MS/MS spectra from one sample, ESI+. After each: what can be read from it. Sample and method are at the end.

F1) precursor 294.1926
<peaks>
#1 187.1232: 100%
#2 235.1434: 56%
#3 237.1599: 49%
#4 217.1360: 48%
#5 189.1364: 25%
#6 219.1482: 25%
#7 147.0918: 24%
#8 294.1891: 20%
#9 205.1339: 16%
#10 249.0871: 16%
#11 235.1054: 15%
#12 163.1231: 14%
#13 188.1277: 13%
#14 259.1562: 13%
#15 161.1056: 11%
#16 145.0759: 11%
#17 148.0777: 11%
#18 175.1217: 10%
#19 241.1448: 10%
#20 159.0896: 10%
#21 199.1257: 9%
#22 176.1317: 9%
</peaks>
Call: C14H24N5O2+; most likely C14H23N5O2 as [M+H]+. No structure assigned. This scan alone may not settle the call. Elutes at 97 s.
Annotated peaks: m/z 294.1891 C14H24N5O2+ (precursor) | m/z 259.1562 C14H19N4O+ (H2O + NH3 lost) | m/z 241.1448 C14H17N4+ (2 H2O + NH3 lost) | m/z 237.1599 C13H21N2O2+ (CH3N3 lost) | m/z 235.1434 C13H19N2O2+ (CH5N3 lost) | m/z 219.1482 C13H19N2O+ (CH5N3O lost) | m/z 205.1339 C12H17N2O+ (C2H7N3O lost) | m/z 187.1232 C12H15N2+ | m/z 163.1231 C10H15N2+ | m/z 147.0918 C9H11N2+ | m/z 145.0759 C9H9N2+

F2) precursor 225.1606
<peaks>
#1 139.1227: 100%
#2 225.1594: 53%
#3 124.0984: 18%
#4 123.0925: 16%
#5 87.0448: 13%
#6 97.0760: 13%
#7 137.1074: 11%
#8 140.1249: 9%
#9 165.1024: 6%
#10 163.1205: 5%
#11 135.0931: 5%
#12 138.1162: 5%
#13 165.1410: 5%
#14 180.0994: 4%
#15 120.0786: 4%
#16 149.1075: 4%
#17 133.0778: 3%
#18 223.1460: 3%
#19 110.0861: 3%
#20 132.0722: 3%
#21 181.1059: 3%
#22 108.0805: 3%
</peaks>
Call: Fragments with one fitting formula: 165.1024 C9H13N2O+, 139.1227 C8H15N2+, 137.1074 C8H13N2+, 123.0925 C7H11N2+, 97.0760 C5H9N2+, 87.0448 C4H7O2+. Candidate ion formulas, none certain: C12H21N2O2+ (score 0.19, explains 50%). Elutes at 98 s.

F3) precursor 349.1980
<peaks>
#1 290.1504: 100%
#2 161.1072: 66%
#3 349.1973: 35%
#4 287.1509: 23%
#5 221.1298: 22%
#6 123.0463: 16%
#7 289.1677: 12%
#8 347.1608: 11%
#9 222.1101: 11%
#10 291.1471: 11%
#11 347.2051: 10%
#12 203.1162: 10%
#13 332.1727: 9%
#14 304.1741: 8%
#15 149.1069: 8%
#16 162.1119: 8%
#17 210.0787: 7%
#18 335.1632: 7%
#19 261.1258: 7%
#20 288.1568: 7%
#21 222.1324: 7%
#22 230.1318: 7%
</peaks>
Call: Fragments with one fitting formula: 161.1072 C10H13N2+, 149.1069 C9H13N2+. Elutes at 99 s.

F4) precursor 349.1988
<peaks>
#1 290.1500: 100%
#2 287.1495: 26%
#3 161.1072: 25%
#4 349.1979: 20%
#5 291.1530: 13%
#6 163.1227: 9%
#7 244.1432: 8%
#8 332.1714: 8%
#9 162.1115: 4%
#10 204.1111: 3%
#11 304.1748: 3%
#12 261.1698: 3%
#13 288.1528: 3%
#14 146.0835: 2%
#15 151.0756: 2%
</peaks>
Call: Fragments with one fitting formula: 163.1227 C10H15N2+, 161.1072 C10H13N2+. Candidate ion formulas, none certain: C16H25N6O3+ (score 0.20, explains 74%). Elutes at 103 s.

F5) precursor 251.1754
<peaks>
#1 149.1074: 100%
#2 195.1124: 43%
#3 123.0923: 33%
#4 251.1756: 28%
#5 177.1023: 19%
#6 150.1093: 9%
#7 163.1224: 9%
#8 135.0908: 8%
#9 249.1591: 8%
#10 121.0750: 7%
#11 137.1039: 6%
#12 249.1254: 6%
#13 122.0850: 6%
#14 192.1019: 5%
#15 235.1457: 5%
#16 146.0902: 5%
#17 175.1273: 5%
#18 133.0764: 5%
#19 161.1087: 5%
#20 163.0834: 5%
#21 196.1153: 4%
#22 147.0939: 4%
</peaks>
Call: C14H23N2O2+; most likely C14H22N2O2 as [M+H]+. No structure assigned. Elutes at 104 s.
Candidates for C14H22N2O2 [M+H]+, with the chance of each: 4-[6-(dimethylamino)-3-pyridinyl]-2,2-dimethyloxan-4-ol, CN(C)c1ccc(C2(O)CCOC(C)(C)C2)cn1 0.13 | not listed 0.87
Annotated peaks: m/z 251.1756 C14H23N2O2+ (precursor) | m/z 195.1124 C10H15N2O2+ (C4H8 lost) | m/z 192.1019 C11H14NO2+ (C3H9N lost) | m/z 177.1023 C10H13N2O+ (C4H10O lost) | m/z 163.1224 C10H15N2+ (C4H8O2 lost) | m/z 149.1074 C9H13N2+ | m/z 135.0908 C8H11N2+ | m/z 133.0764 C8H9N2+ | m/z 123.0923 C7H11N2+

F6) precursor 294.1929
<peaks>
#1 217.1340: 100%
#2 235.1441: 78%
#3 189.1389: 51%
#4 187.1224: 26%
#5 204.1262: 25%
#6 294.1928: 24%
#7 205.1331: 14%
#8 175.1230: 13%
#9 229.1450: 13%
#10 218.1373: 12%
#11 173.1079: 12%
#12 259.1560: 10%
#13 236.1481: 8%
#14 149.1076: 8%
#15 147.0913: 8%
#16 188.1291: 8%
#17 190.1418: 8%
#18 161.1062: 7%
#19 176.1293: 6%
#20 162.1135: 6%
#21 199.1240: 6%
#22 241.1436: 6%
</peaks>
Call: C14H24N5O2+; most likely C14H23N5O2 as [M+H]+. No structure assigned. This scan alone may not settle the call. Elutes at 110 s.
Annotated peaks: m/z 294.1928 C14H24N5O2+ (precursor) | m/z 259.1560 C14H19N4O+ (H2O + NH3 lost) | m/z 241.1436 C14H17N4+ (2 H2O + NH3 lost) | m/z 235.1441 C13H19N2O2+ (CH5N3 lost) | m/z 229.1450 C13H17N4+ (CH7NO2 lost) | m/z 217.1340 C13H17N2O+ (CH7N3O lost) | m/z 205.1331 C12H17N2O+ (C2H7N3O lost) | m/z 204.1262 C12H16N2O+• | m/z 199.1240 C13H15N2+ (CH9N3O2 lost) | m/z 189.1389 C12H17N2+ | m/z 187.1224 C12H15N2+ | m/z 175.1230 C11H15N2+ | m/z 173.1079 C11H13N2+ | m/z 149.1076 C9H13N2+ | m/z 147.0913 C9H11N2+

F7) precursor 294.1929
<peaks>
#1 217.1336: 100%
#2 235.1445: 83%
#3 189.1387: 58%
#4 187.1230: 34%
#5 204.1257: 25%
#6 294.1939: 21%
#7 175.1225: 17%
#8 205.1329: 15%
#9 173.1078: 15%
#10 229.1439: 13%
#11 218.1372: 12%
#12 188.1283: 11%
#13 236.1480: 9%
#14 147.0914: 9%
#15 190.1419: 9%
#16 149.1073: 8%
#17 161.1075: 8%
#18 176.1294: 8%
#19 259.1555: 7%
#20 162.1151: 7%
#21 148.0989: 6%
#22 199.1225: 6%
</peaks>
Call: C14H24N5O2+; most likely C14H23N5O2 as [M+H]+. No structure assigned. This scan alone may not settle the call. Elutes at 111 s.
Annotated peaks: m/z 294.1939 C14H24N5O2+ (precursor) | m/z 259.1555 C14H19N4O+ (H2O + NH3 lost) | m/z 235.1445 C13H19N2O2+ (CH5N3 lost) | m/z 229.1439 C13H17N4+ (CH7NO2 lost) | m/z 217.1336 C13H17N2O+ (CH7N3O lost) | m/z 205.1329 C12H17N2O+ (C2H7N3O lost) | m/z 204.1257 C12H16N2O+• | m/z 199.1225 C13H15N2+ (CH9N3O2 lost) | m/z 189.1387 C12H17N2+ | m/z 187.1230 C12H15N2+ | m/z 175.1225 C11H15N2+ | m/z 173.1078 C11H13N2+ | m/z 161.1075 C10H13N2+ | m/z 149.1073 C9H13N2+ | m/z 147.0914 C9H11N2+

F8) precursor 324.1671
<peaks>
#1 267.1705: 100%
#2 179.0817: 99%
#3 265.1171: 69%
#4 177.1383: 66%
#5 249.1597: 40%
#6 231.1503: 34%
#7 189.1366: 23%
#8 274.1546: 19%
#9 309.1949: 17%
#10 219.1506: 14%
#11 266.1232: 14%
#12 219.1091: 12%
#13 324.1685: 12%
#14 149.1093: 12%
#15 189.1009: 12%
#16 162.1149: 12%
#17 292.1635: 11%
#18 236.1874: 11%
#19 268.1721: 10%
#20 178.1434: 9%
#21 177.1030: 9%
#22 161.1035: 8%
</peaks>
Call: Precursor loses C6H10O5 to 162.1149. Elutes at 112 s.

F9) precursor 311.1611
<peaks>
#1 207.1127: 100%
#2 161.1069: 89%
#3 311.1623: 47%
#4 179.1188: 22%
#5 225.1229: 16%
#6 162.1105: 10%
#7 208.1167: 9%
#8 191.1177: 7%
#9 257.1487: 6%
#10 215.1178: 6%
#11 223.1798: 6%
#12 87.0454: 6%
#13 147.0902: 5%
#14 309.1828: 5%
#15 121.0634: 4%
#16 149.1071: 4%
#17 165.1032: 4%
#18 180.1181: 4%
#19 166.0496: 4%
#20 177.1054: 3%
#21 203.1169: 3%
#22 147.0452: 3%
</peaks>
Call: Precursor loses C5H8O4 to 179.1188. Fragments with one fitting formula: 161.1069 C10H13N2+. Candidate ion formulas, none certain: C15H23N2O5+ (score 0.34, explains 72%). Elutes at 115 s.

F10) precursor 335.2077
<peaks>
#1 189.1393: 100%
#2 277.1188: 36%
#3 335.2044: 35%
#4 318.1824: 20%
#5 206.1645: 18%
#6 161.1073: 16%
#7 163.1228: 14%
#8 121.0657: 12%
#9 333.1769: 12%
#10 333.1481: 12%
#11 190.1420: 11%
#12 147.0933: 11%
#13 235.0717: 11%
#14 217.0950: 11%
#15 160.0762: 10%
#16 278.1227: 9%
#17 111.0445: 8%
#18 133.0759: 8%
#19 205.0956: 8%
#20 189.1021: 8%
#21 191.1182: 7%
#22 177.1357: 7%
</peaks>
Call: Best ion formula, uncertain: C17H27N4O3+. Elutes at 120 s.
Annotated peaks: m/z 335.2044 C17H27N4O3+ (precursor) | m/z 318.1824 C17H24N3O3+ (NH3 lost) | m/z 206.1645 C12H20N3+ | m/z 191.1182 C11H15N2O+ | m/z 189.1393 C12H17N2+ | m/z 189.1021 C11H13N2O+ | m/z 163.1228 C10H15N2+ | m/z 161.1073 C10H13N2+ | m/z 160.0762 C10H10NO+ | m/z 133.0759 C8H9N2+ | m/z 121.0657 C8H9O+ | m/z 111.0445 C6H7O2+

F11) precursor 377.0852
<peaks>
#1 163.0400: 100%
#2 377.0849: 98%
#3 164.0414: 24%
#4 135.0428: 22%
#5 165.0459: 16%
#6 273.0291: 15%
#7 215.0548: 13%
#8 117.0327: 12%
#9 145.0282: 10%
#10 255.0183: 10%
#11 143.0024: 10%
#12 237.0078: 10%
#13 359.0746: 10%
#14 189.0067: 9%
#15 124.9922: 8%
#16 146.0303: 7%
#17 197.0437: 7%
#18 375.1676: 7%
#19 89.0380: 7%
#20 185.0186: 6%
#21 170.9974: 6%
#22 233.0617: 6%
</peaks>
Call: The ion is C16H18NaO9+. This scan alone may not settle the call. Elutes at 123 s.

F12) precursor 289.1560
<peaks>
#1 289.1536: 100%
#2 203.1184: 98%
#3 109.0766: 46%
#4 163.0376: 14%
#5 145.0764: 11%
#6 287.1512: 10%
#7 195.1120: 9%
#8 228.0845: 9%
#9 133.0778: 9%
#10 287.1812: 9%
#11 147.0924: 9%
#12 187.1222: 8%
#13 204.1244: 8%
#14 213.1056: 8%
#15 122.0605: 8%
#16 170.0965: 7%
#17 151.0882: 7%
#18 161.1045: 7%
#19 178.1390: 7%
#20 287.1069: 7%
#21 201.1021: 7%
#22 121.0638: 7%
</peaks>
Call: C16H21N2O3+; most likely C16H20N2O3 as [M+H]+. No structure assigned. This scan alone may not settle the call. Elutes at 135 s.
Annotated peaks: m/z 203.1184 C12H15N2O+ (C4H6O2 lost) | m/z 201.1021 C12H13N2O+ (C4H8O2 lost) | m/z 195.1120 C10H15N2O2+ (C6H6O lost) | m/z 187.1222 C12H15N2+ | m/z 170.0965 C12H12N+ | m/z 147.0924 C9H11N2+ | m/z 145.0764 C9H9N2+ | m/z 122.0605 C7H8NO+ | m/z 121.0638 C8H9O+ | m/z 109.0766 C6H9N2+

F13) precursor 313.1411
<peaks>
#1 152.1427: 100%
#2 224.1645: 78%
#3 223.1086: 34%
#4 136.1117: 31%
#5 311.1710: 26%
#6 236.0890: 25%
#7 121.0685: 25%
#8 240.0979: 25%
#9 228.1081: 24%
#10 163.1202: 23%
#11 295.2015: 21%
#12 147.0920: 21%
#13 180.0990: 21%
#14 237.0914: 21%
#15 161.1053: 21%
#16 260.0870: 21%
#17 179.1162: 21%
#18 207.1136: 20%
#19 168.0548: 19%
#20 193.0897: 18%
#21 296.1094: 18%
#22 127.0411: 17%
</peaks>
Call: Best ion formula, uncertain: C14H21N2O6+. This scan alone may not settle the call. Elutes at 153 s.
Annotated peaks: m/z 240.0979 C12H16O5+• | m/z 223.1086 C11H15N2O3+ (C3H6O3 lost) | m/z 207.1136 C11H15N2O2+ | m/z 152.1427 C10H18N+ | m/z 147.0920 C9H11N2+ | m/z 136.1117 C9H14N+ | m/z 127.0411 C9H5N+•

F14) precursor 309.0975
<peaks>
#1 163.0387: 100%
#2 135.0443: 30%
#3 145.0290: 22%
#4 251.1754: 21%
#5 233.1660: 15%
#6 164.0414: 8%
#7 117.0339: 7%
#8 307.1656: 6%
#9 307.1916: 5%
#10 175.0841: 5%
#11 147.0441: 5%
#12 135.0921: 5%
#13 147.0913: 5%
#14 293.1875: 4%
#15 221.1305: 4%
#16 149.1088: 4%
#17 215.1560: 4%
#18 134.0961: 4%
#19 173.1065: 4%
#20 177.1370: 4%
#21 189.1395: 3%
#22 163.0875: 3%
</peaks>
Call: Best ion formula, uncertain: C15H17O7+. This scan alone may not settle the call. Elutes at 156 s.
Annotated peaks: m/z 163.0387 C9H7O3+ | m/z 147.0441 C9H7O2+ | m/z 145.0290 C9H5O2+ | m/z 135.0443 C8H7O2+ | m/z 117.0339 C8H5O+

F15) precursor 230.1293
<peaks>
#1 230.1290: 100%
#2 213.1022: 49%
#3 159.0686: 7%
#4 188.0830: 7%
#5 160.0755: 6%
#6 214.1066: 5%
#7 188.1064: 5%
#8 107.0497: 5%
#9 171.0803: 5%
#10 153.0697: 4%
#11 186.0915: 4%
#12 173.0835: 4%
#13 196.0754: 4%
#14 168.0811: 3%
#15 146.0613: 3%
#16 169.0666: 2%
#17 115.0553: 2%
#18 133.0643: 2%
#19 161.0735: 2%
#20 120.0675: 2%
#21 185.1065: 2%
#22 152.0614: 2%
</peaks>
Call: The ion is C13H16N3O+. This scan alone may not settle the call. Elutes at 159 s.
Annotated peaks: m/z 230.1290 C13H16N3O+ (precursor) | m/z 213.1022 C13H13N2O+ (NH3 lost) | m/z 188.1064 C12H14NO+ (CH2N2 lost) | m/z 186.0915 C12H12NO+ (CH4N2 lost) | m/z 185.1065 C12H13N2+ (CH3NO lost) | m/z 171.0803 C12H11O+ (CH5N3 lost) | m/z 168.0811 C12H10N+ (CH6N2O lost) | m/z 160.0755 C10H10NO+ (C3H6N2 lost) | m/z 159.0686 C10H9NO+• | m/z 153.0697 C12H9+ (CH7N3O lost) | m/z 133.0643 C9H9O+ (C4H7N3 lost) | m/z 107.0497 C7H7O+

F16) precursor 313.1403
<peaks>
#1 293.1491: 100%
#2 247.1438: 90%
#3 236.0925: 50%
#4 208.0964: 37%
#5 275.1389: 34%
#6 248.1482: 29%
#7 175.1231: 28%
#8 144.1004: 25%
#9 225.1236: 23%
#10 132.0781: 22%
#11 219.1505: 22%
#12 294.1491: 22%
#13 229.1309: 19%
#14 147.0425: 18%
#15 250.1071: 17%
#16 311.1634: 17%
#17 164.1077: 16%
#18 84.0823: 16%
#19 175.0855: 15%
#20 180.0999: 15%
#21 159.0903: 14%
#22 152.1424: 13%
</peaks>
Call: Best ion formula, uncertain: C14H21N2O6+. This scan alone may not settle the call. Elutes at 159 s.

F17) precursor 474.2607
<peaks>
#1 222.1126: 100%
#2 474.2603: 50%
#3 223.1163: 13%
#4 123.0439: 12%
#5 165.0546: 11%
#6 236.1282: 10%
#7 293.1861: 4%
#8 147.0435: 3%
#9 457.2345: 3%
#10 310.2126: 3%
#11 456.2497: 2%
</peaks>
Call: Likely Di-dihydrocaffeoyl spermidine, O=C(CCc1ccc(O)c(O)c1)NCCCCNCCCNC(=O)CCc1ccc(O)c(O)c1 (C25H35N3O6, [M+H]+). Elutes at 162 s.
Candidates for C25H35N3O6 [M+H]+, with the chance of each: Di-dihydrocaffeoyl spermidine, O=C(CCc1ccc(O)c(O)c1)NCCCCNCCCNC(=O)CCc1ccc(O)c(O)c1 0.80 | NCCCCN(CCCNC(=O)CCc1ccc(O)c(O)c1)C(=O)CCc1ccc(O)c(O)c1 0.06 | NCCCNCCCCN(C(=O)CCc1ccc(O)c(O)c1)C(=O)CCc1ccc(O)c(O)c1 0.03 | NCCCN(CCCCNC(=O)CCc1ccc(O)c(O)c1)C(=O)CCc1ccc(O)c(O)c1 0.03 | not listed 0.08
Annotated peaks: m/z 474.2603 C25H36N3O6+ (precursor) | m/z 293.1861 C16H25N2O3+ | m/z 236.1282 C13H18NO3+ (*CCCCNC(=O)CCc1ccc(O)c(O)c1) | m/z 222.1126 C12H16NO3+ (*CCCNC(=O)CCc1ccc(O)c(O)c1) | m/z 165.0546 C9H9O3+ (*C(=O)CCc1ccc(O)c(O)c1) | m/z 123.0439 C7H7O2+ (*Cc1ccc(O)c(O)c1)

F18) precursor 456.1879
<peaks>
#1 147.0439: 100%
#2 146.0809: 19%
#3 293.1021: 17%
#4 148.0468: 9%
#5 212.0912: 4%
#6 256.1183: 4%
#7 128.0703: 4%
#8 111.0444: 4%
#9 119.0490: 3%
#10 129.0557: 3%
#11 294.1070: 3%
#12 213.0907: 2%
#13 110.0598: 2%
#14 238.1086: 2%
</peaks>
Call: C21H30NO10+; most likely C21H29NO10 as [M+H]+. No structure assigned. Elutes at 163 s.
Annotated peaks: m/z 293.1021 C15H17O6+ | m/z 147.0439 C9H7O2+ | m/z 146.0809 C6H12NO3+

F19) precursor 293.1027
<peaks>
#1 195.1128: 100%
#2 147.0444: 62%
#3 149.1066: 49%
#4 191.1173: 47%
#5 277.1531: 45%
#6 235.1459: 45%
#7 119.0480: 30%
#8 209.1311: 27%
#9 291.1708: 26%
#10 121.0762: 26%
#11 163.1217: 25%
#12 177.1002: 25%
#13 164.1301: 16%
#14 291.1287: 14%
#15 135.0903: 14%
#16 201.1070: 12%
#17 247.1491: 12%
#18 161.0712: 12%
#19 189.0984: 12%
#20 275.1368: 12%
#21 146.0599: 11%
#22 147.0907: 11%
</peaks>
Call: Best ion formula, uncertain: C15H17O6+. Some main peaks are unassigned, so the spectrum may be mixed. Elutes at 163 s.

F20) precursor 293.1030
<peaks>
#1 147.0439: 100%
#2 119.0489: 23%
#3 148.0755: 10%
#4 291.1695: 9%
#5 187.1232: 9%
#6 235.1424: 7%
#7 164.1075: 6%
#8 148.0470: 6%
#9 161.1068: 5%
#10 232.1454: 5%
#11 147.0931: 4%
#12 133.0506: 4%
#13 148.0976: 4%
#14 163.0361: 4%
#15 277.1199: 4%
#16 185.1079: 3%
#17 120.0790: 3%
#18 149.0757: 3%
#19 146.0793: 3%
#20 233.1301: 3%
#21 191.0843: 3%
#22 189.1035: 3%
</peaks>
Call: Best ion formula, uncertain: C15H17O6+. Elutes at 166 s.
Annotated peaks: m/z 147.0439 C9H7O2+ | m/z 119.0489 C8H7O+

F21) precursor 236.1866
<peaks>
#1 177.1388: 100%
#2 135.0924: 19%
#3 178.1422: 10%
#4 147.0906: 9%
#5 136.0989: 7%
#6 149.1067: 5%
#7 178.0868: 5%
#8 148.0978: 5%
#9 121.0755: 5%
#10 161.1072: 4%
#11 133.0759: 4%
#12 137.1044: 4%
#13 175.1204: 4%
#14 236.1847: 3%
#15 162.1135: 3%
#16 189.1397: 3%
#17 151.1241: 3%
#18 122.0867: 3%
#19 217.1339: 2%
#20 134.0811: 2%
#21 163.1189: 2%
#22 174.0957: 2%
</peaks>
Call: Fragments with one fitting formula: 149.1067 C9H13N2+. Candidate ion formulas, none certain: C12H22N5+ (score 0.13, explains 50%). Elutes at 168 s.

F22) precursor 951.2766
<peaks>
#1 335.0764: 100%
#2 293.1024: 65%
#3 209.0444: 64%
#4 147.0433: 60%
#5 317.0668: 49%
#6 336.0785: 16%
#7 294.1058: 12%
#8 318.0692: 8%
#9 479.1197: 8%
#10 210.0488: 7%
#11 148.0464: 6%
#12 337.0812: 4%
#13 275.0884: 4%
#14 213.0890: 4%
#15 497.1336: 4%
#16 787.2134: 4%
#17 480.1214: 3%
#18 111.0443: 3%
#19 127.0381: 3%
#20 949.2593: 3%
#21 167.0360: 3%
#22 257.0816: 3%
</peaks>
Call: Best ion formula, uncertain: C43H51O24+. Elutes at 178 s.
Annotated peaks: m/z 479.1197 C22H23O12+ | m/z 335.0764 C16H15O8+ | m/z 317.0668 C16H13O7+ | m/z 293.1024 C15H17O6+ | m/z 209.0444 C10H9O5+ | m/z 147.0433 C9H7O2+

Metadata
Source: Solanum tuberosum
MS platform: maXis
Preparation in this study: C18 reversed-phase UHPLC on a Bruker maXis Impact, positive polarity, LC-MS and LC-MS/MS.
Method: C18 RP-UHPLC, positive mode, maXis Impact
Title: Food potato 2018
